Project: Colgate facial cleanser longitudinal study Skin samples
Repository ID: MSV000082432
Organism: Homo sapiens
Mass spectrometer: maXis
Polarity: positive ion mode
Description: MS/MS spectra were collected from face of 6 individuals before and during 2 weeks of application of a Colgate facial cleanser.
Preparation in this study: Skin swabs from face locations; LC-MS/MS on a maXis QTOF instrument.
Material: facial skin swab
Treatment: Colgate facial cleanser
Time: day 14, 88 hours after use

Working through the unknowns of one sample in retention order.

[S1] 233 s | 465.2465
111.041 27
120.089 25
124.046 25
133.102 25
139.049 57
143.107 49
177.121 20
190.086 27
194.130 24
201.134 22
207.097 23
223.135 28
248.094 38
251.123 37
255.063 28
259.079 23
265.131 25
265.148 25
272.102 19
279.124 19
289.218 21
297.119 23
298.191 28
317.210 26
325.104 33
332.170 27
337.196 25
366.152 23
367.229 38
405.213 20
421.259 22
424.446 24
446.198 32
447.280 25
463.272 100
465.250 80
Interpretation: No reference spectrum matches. Formula: undetermined. Losses from the precursor: CO2 to 421.259, C6H8O6 to 289.218.

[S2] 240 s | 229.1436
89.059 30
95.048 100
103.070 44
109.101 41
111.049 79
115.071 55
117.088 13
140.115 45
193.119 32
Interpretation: Tentative composition C12H21O4+. This ion alone may not settle the call.

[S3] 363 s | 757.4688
89.060 1 C4H9O2+
183.103 1
227.200 1 C14H27O2+
243.125 1
287.145 1
303.140 1
316.314 1
347.163 1
385.291 1
391.186 1
419.230 1 C20H35O9+
435.212 1
463.250 1
487.235 3 C20H39O13+
507.281 1
523.270 1
685.377 1 C33H58NaO13+ loss of C5H12
753.531 1
754.517 1
755.449 1
757.470 100 C38H70NaO13+ precursor
Interpretation: C38H70NaO13+; most likely C38H70O13 as [M+Na]+. No structure assigned. This ion alone may not settle the call.

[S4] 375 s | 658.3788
189.047 2
561.398 100 C28H58NaO9+ loss of H3NO3S
562.400 27
563.406 8
577.363 6
578.375 3
Interpretation: Tentative composition C28H61NNaO12S+. This ion alone may not settle the call.

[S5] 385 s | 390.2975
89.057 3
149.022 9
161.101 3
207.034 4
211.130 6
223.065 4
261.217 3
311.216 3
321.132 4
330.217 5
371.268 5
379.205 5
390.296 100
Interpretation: Tentative composition C24H40NO3+. A better scan would help confirm this.

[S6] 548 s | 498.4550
106.086 6 C4H12NO2+
121.100 3
153.123 4
169.118 5
175.131 4
176.158 5
179.108 4
203.125 9
216.219 6
226.226 4
227.191 2
232.147 4
236.231 5
238.252 5 C16H32N+
242.208 11
250.255 14
251.256 7
255.118 5
264.268 5 C18H34N+
270.070 5
270.241 100 C16H32NO2+
270.303 5
271.249 19
278.282 10 C19H36N+
282.281 3
283.254 5
288.255 7
289.278 4
298.277 6
372.928 3
407.249 5
461.277 4
461.454 5
478.465 18
479.465 17
482.291 7
Interpretation: Tentative composition C30H60NO4+. A better scan would help confirm this.

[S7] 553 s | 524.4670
106.084 4
141.087 2
157.119 3
163.039 3
176.124 4
226.213 5
227.205 7
246.157 2
250.253 2
262.258 9
270.242 100 C16H32NO2+
271.248 23
272.247 5
282.252 3
288.256 11
289.241 4
298.277 2
306.280 3
324.150 2
324.297 2
342.310 4
343.306 4
474.471 4
487.459 3
504.493 3
505.485 5
506.457 5 C32H60NO3+ loss of H2O
524.473 21 C32H62NO4+ precursor
Interpretation: Tentative composition C32H62NO4+.
